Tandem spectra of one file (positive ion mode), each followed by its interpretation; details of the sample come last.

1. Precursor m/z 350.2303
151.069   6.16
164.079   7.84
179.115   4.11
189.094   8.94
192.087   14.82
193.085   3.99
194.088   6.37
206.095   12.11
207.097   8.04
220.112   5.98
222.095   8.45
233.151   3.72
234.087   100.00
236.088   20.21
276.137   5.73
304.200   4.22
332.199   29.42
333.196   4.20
Tentative composition C18H33NNaO4+. A better scan would help confirm this. RT = 7.4 min

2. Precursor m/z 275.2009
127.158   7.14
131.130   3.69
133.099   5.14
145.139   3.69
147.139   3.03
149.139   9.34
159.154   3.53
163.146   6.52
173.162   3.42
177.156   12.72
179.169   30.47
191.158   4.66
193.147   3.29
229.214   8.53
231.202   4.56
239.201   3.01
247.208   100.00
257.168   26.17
Ion formula C18H27O2+; adduct and structure open. A better scan would help confirm this. RT = 7.4 min

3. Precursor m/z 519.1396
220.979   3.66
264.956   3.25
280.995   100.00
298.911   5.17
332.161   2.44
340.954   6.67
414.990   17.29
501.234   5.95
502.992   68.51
Likely siloxane background ion. A better scan would help confirm this. RT = 7.5 min

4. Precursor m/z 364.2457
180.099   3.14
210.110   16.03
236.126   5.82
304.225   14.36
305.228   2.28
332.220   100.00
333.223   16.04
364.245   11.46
Tentative composition C19H35NNaO4+. RT = 7.5 min.
Peak assignments: 210.110 C9H17NNaO3+ | 236.126 C11H19NNaO3+ | 304.225 C17H31NNaO2+ (C2H4O2 lost) | 332.220 C18H31NNaO3+ (CH4O lost) | 364.245 precursor

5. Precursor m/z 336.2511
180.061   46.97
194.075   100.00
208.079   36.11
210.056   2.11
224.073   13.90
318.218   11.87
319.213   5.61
Tentative composition C18H35NNaO3+. A better scan would help confirm this. Some main peaks are unassigned, so the spectrum may be mixed. RT = 7.5 min

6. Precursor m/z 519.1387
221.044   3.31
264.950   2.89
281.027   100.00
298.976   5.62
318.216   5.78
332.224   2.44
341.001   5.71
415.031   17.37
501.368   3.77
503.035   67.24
Likely siloxane background ion. A better scan would help confirm this. RT = 7.6 min

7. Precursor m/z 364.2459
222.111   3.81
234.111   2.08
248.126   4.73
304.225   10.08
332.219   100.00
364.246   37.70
Tentative composition C19H35NNaO4+. RT = 7.6 min.
Peak assignments: 248.126 C12H19NNaO3+ | 304.225 C17H31NNaO2+ (C2H4O2 lost) | 332.219 C18H31NNaO3+ (CH4O lost) | 364.246 precursor

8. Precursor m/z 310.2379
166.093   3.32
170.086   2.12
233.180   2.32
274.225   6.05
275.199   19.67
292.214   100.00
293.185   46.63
Ion formula C18H32NO3+; adduct and structure open. A better scan would help confirm this. Some main peaks are unassigned, so the spectrum may be mixed. RT = 7.6 min

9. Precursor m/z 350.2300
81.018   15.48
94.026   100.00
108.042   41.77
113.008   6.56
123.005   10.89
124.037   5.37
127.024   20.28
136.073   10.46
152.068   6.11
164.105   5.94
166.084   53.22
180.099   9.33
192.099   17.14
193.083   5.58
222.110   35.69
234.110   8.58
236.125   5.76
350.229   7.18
Likely formula C18H33NO4 ([M+Na]+, ion C18H33NNaO4+). RT = 7.7 min.
Peak assignments: 81.018 CH5O4+ | 94.026 C3H5NNaO+ | 108.042 C4H7NNaO+ | 123.005 C4H4NaO3+ | 124.037 C4H7NNaO2+ | 136.073 C6H11NNaO+ | 152.068 C6H11NNaO2+ | 164.105 C8H15NNaO+ | 166.084 C7H13NNaO2+ | 180.099 C8H15NNaO2+ | 192.099 C9H15NNaO2+ | 193.083 C9H14NaO3+ | 222.110 C10H17NNaO3+ | 234.110 C11H17NNaO3+ | 236.125 C11H19NNaO3+ | 350.229 precursor

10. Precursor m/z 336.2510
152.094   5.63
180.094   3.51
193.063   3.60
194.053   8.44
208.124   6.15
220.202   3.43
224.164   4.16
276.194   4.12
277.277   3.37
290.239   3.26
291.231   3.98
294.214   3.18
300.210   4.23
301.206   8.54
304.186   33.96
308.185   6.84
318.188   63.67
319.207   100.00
Tentative composition C18H35NNaO3+. This ion alone may not settle the call. Some main peaks are unassigned, so the spectrum may be mixed. RT = 7.7 min

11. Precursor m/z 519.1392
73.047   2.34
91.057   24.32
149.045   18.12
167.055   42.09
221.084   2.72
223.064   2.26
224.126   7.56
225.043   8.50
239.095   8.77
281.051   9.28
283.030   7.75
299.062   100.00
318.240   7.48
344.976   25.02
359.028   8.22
Likely siloxane background ion. RT = 7.7 min

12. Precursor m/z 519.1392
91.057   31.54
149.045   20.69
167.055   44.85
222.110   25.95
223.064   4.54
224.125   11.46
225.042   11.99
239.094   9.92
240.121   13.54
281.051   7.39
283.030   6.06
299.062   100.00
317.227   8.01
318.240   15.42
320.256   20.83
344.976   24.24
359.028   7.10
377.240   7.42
Likely siloxane background ion. RT = 7.9 min

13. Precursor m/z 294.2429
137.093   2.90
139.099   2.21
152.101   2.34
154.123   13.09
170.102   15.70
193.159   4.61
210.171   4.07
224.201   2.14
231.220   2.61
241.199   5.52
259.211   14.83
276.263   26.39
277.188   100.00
Tentative composition C18H32NO2+. Some main peaks are unassigned, so the spectrum may be mixed. RT = 7.9 min

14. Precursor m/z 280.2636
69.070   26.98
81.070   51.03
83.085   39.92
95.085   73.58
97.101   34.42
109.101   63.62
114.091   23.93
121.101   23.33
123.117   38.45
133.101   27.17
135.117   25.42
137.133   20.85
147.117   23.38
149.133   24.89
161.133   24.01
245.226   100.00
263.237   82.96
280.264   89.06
Likely the lipid FA 18:2 amide (C18H33NO, [M+H]+). RT = 7.9 min.
Peak assignments: 69.070 C5H9+ | 81.070 C6H9+ | 83.085 C6H11+ | 95.085 C7H11+ | 97.101 C7H13+ | 109.101 C8H13+ | 114.091 C6H12NO+ | 121.101 C9H13+ | 123.117 C9H15+ | 133.101 C10H13+ | 135.117 C10H15+ | 137.133 C10H17+ | 147.117 C11H15+ | 149.133 C11H17+ | 245.226 C18H29+ (H2O + NH3 lost) | 263.237 C18H31O+ (NH3 lost) | 280.264 precursor

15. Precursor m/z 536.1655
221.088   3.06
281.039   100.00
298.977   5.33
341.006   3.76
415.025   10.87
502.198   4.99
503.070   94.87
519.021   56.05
Likely siloxane background ion. A better scan would help confirm this. RT = 7.9 min

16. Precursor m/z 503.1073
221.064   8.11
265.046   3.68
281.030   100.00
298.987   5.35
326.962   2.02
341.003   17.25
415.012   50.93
Likely siloxane background ion. A better scan would help confirm this. RT = 7.9 min

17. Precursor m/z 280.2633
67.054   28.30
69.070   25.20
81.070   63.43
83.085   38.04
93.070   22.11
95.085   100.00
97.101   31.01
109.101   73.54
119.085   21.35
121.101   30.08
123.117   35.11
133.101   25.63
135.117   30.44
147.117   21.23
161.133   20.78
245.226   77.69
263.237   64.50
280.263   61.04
A weak lead: FA 18:2 amide, C18H33NO, [M+H]+. RT = 8.0 min.
Peak assignments: 67.054 C5H7+ | 69.070 C5H9+ | 81.070 C6H9+ | 83.085 C6H11+ | 93.070 C7H9+ | 95.085 C7H11+ | 97.101 C7H13+ | 109.101 C8H13+ | 119.085 C9H11+ | 121.101 C9H13+ | 123.117 C9H15+ | 133.101 C10H13+ | 135.117 C10H15+ | 147.117 C11H15+ | 245.226 C18H29+ (H2O + NH3 lost) | 263.237 C18H31O+ (NH3 lost) | 280.263 precursor

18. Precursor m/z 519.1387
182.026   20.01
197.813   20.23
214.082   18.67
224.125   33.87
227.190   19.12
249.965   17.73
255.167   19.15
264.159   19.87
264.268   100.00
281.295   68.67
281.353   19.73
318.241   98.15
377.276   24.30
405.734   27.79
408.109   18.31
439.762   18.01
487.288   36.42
Likely siloxane background ion. A better scan would help confirm this. RT = 8.0 min

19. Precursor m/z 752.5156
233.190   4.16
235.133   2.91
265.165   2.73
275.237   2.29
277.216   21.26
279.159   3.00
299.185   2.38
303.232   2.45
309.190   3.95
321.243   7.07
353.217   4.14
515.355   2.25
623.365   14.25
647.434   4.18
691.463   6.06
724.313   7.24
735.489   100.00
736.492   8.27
Likely formula C38H70O13 ([M+NH4]+, ion C38H74NO13+). RT = 8.1 min.
Peak assignments: 233.190 C16H25O+ | 277.216 C18H29O2+ | 321.243 C20H33O3+ | 353.217 C16H33O8+ | 647.434 C34H63O11+ | 691.463 C36H67O12+ (C2H7NO lost) | 735.489 C38H71O13+ (NH3 lost)
Candidates for C38H70O13 [M+NH4]+, with the chance of each: CC(C)(C)CC(C)(C)c1ccc(OCCOCCOCCOCCOCCOCCOCCOCCOCCOCCOCCOCCO)cc1 (0.48) | CCCCCCCCc1ccc(OCCOCCOCCOCCOCCOCCOCCOCCOCCOCCOCCOCCO)cc1 (0.07) | none of these (0.45)

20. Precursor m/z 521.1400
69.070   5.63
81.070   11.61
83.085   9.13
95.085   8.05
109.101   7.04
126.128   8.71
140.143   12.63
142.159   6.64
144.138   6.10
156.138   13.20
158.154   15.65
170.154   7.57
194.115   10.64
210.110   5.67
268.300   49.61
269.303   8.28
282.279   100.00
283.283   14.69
Small ions: 170.154 C10H20NO+, 158.154 C9H20NO+, 156.138 C9H18NO+, 144.138 C8H18NO+, 142.159 C9H20N+, 140.143 C9H18N+, 126.128 C8H16N+, 109.101 C8H13+, 95.085 C7H11+, 83.085 C6H11+, 81.070 C6H9+, 69.070 C5H9+. RT = 8.3 min

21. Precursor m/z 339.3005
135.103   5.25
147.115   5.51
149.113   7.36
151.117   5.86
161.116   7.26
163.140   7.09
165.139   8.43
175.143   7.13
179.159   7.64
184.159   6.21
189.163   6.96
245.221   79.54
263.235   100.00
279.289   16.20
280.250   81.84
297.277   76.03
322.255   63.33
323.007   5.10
Ion formula C20H39N2O2+; adduct and structure open. A better scan would help confirm this. RT = 8.3 min

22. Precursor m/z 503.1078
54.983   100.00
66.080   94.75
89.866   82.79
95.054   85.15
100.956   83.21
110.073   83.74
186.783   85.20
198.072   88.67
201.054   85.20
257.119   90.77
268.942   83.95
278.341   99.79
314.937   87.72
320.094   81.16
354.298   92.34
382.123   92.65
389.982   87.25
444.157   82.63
Likely siloxane background ion. A better scan would help confirm this. RT = 8.4 min

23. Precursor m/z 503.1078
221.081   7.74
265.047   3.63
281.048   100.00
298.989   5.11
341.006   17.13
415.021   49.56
Likely siloxane background ion. A better scan would help confirm this. RT = 8.4 min

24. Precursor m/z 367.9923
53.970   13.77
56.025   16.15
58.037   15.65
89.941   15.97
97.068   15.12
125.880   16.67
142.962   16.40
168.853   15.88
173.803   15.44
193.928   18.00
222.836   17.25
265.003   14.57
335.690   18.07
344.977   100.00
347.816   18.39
Likely inorganic or metal-containing ion. RT = 8.4 min

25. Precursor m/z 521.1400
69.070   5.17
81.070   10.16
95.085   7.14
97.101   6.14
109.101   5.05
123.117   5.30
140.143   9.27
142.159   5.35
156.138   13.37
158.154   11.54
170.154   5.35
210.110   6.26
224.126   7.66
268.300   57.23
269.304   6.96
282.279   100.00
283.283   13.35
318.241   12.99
Small ions: 158.154 C9H20NO+, 156.138 C9H18NO+, 142.159 C9H20N+, 140.143 C9H18N+, 123.117 C9H15+, 109.101 C8H13+, 97.101 C7H13+, 95.085 C7H11+, 81.070 C6H9+, 69.070 C5H9+. RT = 8.4 min

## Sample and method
Organism or sample type: Cyanobacteria
Instrument: LTQ Orbitrap Elite
Preparation in this study: LTQ Orbitrap Elite, high-resolution Orbitrap readout; targeted and DDA MS2 and MS3 with HCD and CID fragmentation.
Study design: High-resolution MS2 and MS3 fragmentation experiments on the cyanobacterial natural product toronamide, acquired in targeted and data-dependent modes with HCD and CID. The runs compare acquisition methods rather than biological conditions.
Method: MS2 CID and HCD
Material: toronamide
Run type: standard
Project: Toronamide high-resolution MS2 and MS3
